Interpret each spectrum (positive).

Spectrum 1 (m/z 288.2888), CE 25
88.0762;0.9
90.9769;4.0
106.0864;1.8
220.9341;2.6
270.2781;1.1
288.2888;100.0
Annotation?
Best ion formula, uncertain: C17H38NO2+. Eluted at 1.3 min.

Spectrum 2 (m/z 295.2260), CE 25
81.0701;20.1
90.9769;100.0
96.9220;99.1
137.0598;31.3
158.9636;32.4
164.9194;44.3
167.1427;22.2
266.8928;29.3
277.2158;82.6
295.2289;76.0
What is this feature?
Neutral losses: H2O to 277.2158. Small ions: 167.1427 C11H19O+, 137.0598 C8H9O2+, 81.0701 C6H9+. Eluted at 1.4 min.

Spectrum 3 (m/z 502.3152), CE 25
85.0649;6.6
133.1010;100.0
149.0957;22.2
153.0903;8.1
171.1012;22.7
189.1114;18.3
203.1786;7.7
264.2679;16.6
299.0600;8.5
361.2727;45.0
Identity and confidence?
Likely CCCc1ccc(C2OC(C(O)CO)C3OC(c4ccc(CCC)cc4)OC(CCC)C3O2)cc1 (C29H40O6, [M+NH4]+). Confidence 0.86. Eluted at 1.5 min.
Possible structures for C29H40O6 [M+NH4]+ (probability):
  CCCc1ccc(C2OC(C(O)CO)C3OC(c4ccc(CCC)cc4)OC(CCC)C3O2)cc1 (86%)
  something else (14%)
Peak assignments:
  361.2727 C23H37O3+
  264.2679 C18H34N+
  203.1786 C15H23+
  189.1114 C9H17O4+
  171.1012 C9H15O3+
  153.0903 C9H13O2+
  149.0957 C10H13O+
  133.1010 C10H13+
  85.0649 C5H9O+

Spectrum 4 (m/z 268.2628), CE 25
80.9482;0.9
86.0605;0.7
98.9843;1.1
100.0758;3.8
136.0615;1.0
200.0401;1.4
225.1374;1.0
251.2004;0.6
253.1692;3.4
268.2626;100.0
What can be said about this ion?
The ion is C17H34NO+. This scan alone may not settle the call. Eluted at 1.4 min.

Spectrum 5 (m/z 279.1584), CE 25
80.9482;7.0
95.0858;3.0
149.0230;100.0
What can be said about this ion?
Likely formula C16H22O4 ([M+H]+, ion C16H23O4+). Class: Benzene and substituted derivatives. Confidence 0.95. Eluted at 1.4 min.
Possible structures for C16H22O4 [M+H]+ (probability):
  Dibutyl phthalate, CCCCOC(=O)c1ccccc1C(=O)OCCCC (30%)
  Diisobutyl phthalate, CC(C)COC(=O)c1ccccc1C(=O)OCC(C)C (8%)
  something else (62%)
Peak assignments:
  149.0230 C8H5O3+

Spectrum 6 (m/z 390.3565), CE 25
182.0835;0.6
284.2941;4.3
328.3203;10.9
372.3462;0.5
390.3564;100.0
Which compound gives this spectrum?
Best ion formula, uncertain: C22H48NO4+. Confidence 0.60. Eluted at 1.4 min.
Possible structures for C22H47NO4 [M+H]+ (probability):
  CCCCCCCCCCCCCCN(CCOCCO)CCOCCO (26%)
  something else (74%)
Peak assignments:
  390.3564 C22H48NO4+ precursor
  372.3462 C22H46NO3+
  328.3203 C20H42NO2+
  284.2941 C18H38NO+

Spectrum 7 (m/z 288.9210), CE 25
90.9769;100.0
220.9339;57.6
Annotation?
Reads as inorganic or metal-containing ion. This scan alone may not settle the call. Confidence 0.78. Eluted at 1.3 min.

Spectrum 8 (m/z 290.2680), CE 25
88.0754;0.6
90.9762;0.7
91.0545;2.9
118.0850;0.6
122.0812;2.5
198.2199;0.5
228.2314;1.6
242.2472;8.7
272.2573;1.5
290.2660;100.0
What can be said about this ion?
Neutral losses: H2O to 272.2573. Candidate ion formulas, none certain: C16H36NO3+ (score 0.95, explains 59%). The first would be C16H35NO3 as [M+H]+. Assuming C16H36NO3+: peaks explained: 242.2472 C15H32NO+, 228.2314 C14H30NO+, 122.0812 C4H12NO3+, 91.0545 C7H7+, 88.0754 C4H10NO+. Eluted at 1.3 min.

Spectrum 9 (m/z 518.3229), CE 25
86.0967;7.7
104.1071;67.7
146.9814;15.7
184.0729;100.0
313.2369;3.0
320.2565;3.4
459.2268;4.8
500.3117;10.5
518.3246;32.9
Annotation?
Likely formula C26H48NO7P ([M+H]+, ion C26H49NO7P+). Class: Glycerophospholipids. Confidence 0.88. Eluted at 1.4 min.
Peak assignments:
  518.3246 C26H49NO7P+ precursor
  184.0729 C5H15NO4P+
  104.1071 C5H14NO+
  86.0967 C5H12N+

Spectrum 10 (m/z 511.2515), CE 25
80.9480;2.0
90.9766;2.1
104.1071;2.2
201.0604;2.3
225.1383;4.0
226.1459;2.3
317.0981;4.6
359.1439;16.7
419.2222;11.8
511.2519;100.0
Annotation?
Small ions: 104.1071 C5H14NO+. Eluted at 1.3 min.

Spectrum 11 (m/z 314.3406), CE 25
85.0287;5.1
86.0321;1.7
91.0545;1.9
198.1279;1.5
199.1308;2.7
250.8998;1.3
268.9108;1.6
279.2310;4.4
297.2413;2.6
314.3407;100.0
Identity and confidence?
Best ion formula, uncertain: C20H44NO+. This scan alone may not settle the call. Eluted at 1.4 min.

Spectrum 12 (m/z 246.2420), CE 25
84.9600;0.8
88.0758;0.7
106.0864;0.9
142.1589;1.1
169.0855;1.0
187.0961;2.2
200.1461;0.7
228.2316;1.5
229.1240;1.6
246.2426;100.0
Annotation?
Best ion formula, uncertain: C14H32NO2+. Eluted at 1.3 min.

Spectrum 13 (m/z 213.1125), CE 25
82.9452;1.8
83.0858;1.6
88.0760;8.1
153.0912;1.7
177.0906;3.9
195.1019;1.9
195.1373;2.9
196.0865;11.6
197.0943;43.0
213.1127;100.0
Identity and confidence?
Likely formula C12H12N4 ([M+H]+, ion C12H13N4+). Confidence 0.86. Eluted at 1.4 min.
Possible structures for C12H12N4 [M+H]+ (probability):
  carbazole-3,6,9-triamine, Nc1ccc2c(c1)c1cc(N)ccc1n2N (12%)
  carbazole-2,7,9-triamine, Nc1ccc2c3ccc(N)cc3n(N)c2c1 (10%)
  5,10-dihydrophenazine-2,8-diamine, Nc1ccc2c(c1)Nc1cc(N)ccc1N2 (5%)
  biphenylene-2,3,6,7-tetramine, Nc1cc2c(cc1N)-c1cc(N)c(N)cc1-2 (5%)
  something else (68%)
Peak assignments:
  213.1127 C12H13N4+ precursor
  197.0943 C12H11N3+•
  196.0865 C12H10N3+

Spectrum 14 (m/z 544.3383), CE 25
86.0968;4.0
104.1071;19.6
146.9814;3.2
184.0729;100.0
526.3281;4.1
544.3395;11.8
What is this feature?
Tentatively the lipid LPC 20:4 (C28H50NO7P, [M+H]+). Confidence 0.60. Eluted at 1.4 min.
Peak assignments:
  544.3395 C28H51NO7P+ precursor
  526.3281 C28H49NO6P+
  184.0729 C5H15NO4P+
  104.1071 C5H14NO+

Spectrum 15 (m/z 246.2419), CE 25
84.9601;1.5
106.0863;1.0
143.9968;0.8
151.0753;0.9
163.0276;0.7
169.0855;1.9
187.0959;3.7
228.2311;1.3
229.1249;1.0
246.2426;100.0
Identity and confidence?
Best ion formula, uncertain: C14H32NO2+. Eluted at 1.4 min.

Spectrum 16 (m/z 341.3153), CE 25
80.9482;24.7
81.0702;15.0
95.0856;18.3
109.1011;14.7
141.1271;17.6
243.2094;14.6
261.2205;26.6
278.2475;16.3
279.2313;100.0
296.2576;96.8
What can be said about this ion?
Best ion formula, uncertain: C20H41N2O2+. Another ion of the same compound would help confirm this. Eluted at 1.3 min.

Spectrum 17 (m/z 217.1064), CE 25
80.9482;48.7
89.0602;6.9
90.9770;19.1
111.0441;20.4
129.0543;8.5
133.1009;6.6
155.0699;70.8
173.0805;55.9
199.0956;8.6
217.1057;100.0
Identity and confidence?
Likely formula C10H16O5 ([M+H]+, ion C10H17O5+). Confidence 0.78. Eluted at 1.4 min.
Possible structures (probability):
  Lactone G (AA-DEG), O=C1CCCCC(=O)OCCOCCO1 as [M+H]+ (29%)
  bis(2-hydroxyethyl) hexanedioate, O=C(CCCCC(=O)OCCO)OCCO as [M+H-H2O]+ (5%)
  something else (66%)
Peak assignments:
  217.1057 C10H17O5+ precursor
  199.0956 C10H15O4+
  173.0805 C8H13O4+
  155.0699 C8H11O3+
  129.0543 C6H9O3+
  111.0441 C6H7O2+
  89.0602 C4H9O2+

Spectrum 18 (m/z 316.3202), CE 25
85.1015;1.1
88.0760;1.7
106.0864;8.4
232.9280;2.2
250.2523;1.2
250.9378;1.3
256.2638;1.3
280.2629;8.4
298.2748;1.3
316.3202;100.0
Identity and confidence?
Best ion formula, uncertain: C19H42NO2+. The spectrum may be mixed. Eluted at 1.3 min.

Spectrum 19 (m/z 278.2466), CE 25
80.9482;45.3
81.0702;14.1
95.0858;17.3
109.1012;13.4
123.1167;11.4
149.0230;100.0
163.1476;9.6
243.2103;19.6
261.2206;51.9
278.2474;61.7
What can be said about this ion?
Best ion formula, uncertain: C18H32NO+. Eluted at 1.4 min.

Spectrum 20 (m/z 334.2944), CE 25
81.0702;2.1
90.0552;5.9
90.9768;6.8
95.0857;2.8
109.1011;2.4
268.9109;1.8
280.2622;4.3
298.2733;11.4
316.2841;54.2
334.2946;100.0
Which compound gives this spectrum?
Likely formula C18H39NO4 ([M+H]+, ion C18H40NO4+). Confidence 0.76. Eluted at 1.5 min.
Peak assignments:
  334.2946 C18H40NO4+ precursor
  316.2841 C18H38NO3+
  298.2733 C18H36NO2+
  109.1011 C8H13+
  95.0857 C7H11+
  90.0552 C3H8NO2+

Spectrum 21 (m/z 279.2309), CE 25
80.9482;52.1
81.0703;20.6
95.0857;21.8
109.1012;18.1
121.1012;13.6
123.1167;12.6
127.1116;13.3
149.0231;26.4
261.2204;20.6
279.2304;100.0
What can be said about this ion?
The ion is C18H31O2+. Class: Fatty Acyls. Confidence 1.00. Eluted at 1.3 min.
Peak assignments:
  279.2304 C18H31O2+ precursor
  261.2204 C18H29O+
  127.1116 C8H15O+
  123.1167 C9H15+
  121.1012 C9H13+
  109.1012 C8H13+
  95.0857 C7H11+
  81.0703 C6H9+

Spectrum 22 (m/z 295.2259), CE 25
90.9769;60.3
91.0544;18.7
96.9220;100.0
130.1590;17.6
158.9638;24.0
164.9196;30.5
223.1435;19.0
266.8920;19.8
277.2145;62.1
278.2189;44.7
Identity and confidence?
Best ion formula, uncertain: C18H31O3+. Much of the strong signal is not assigned to this ion. Eluted at 1.3 min.

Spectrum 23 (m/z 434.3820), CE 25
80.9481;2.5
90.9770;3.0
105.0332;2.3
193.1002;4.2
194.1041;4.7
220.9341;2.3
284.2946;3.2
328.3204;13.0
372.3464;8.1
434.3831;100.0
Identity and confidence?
Likely formula C24H51NO5 ([M+H]+, ion C24H52NO5+). This scan alone may not settle the call. Confidence 0.87. Eluted at 1.4 min.
Possible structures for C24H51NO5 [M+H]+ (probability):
  CCCCCCCCCCCCCCN(CCOCCO)CCOCCOCCO (in silico) (17%)
  something else (83%)
Peak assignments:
  434.3831 C24H52NO5+ precursor
  372.3464 C22H46NO3+
  328.3204 C20H42NO2+
  284.2946 C18H38NO+
  105.0332 C7H5O+

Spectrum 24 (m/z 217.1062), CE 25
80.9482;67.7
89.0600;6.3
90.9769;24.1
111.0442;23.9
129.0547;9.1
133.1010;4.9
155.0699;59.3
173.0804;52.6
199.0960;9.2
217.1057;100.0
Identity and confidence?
Likely formula C10H16O5 ([M+H]+, ion C10H17O5+). Confidence 0.78. Eluted at 1.3 min.
Possible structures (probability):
  Lactone G (AA-DEG), O=C1CCCCC(=O)OCCOCCO1 as [M+H]+ (29%)
  bis(2-hydroxyethyl) hexanedioate, O=C(CCCCC(=O)OCCO)OCCO as [M+H-H2O]+ (5%)
  something else (66%)
Peak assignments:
  217.1057 C10H17O5+ precursor
  199.0960 C10H15O4+
  173.0804 C8H13O4+
  155.0699 C8H11O3+
  129.0547 C6H9O3+
  111.0442 C6H7O2+
  89.0600 C4H9O2+

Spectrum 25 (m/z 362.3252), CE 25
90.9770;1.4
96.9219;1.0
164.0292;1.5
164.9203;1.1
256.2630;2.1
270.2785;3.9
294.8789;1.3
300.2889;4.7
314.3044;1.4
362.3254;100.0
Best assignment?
Best ion formula, uncertain: C20H44NO4+. Eluted at 1.4 min.

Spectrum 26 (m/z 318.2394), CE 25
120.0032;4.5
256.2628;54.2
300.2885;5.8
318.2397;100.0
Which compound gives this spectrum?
The ion is C18H33NNaO2+. Another ion of the same compound would help confirm this. The spectrum may be mixed. Eluted at 1.3 min.

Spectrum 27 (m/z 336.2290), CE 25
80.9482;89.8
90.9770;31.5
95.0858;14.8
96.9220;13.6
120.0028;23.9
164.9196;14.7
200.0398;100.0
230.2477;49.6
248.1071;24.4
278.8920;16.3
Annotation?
The ion is C18H35KNO2+. Another ion of the same compound would help confirm this. Eluted at 1.3 min.

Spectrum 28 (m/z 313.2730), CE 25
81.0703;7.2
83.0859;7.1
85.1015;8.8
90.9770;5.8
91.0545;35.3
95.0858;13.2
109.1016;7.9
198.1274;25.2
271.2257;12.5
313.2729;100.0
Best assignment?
Tentatively the lipid MG 16:0 (C19H38O4, [M+H-H2O]+). Confidence 0.52. Eluted at 1.3 min.
Peak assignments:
  313.2729 C19H37O3+ precursor
  109.1016 C8H13+
  95.0858 C7H11+
  91.0545 C7H7+
  85.1015 C6H13+
  83.0859 C6H11+
  81.0703 C6H9+

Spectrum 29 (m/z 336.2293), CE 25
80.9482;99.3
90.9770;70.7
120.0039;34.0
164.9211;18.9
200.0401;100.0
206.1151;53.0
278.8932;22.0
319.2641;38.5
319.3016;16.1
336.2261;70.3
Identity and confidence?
The ion is C18H35KNO2+. Another ion of the same compound would help confirm this. Much of the strong signal is not assigned to this ion. Eluted at 1.4 min.

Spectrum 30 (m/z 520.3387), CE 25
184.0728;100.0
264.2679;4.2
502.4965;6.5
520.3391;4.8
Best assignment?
Likely formula C26H50NO7P ([M+H]+, ion C26H51NO7P+). Class: Glycerophospholipids. Confidence 0.94. Eluted at 1.5 min.
Peak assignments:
  520.3391 C26H51NO7P+ precursor
  264.2679 C18H34N+
  184.0728 C5H15NO4P+

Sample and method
Organism or sample type: Homo sapiens
Acquired on: ABI Sciex 6600 TripleTOF
Study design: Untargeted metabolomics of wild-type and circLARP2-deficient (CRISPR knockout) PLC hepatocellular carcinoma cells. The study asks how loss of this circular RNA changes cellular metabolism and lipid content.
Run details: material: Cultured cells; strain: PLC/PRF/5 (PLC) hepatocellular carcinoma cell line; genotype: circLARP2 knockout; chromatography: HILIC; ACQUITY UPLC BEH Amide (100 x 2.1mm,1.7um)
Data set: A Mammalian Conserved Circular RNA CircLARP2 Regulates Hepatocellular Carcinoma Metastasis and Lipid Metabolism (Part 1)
